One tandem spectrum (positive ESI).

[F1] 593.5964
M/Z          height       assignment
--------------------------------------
281.0522     8.2
299.0629     13.5
309.3271     19.3         C20H41N2+
310.3111     100.0        C20H40NO+
311.3108     11.5
327.3362     26.7         C20H43N2O+
328.3391     7.0
433.2997     26.3
434.3011     11.4
590.5558     9.9
-> [M+H]+ of C38H76N2O2; a weak lead is CCCCCCCCCCCCCCCCCC(=O)NCCNC(=O)CCCCCCCCCCCCCCCCC or something close to it. Likely class: Fatty Acyls. This scan alone may not settle the call. RT 10.5 min.
Structure candidates for C38H76N2O2 [M+H]+, most likely first: CCCCCCCCCCCCCCCCCC(=O)NCCNC(=O)CCCCCCCCCCCCCCCCC, p=65%; none of these, p=35%

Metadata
Acquired on: maXis
Study design: Fecal metabolomics of captive cheetahs during a diet change between meat diets, studied in relation to liver disease (necrosis). Feed, water and blank samples are included as controls. Samples were collected before, during and after the diet transition.
Run details: run type: blank; method: C18 positive ESI maXis
Dataset: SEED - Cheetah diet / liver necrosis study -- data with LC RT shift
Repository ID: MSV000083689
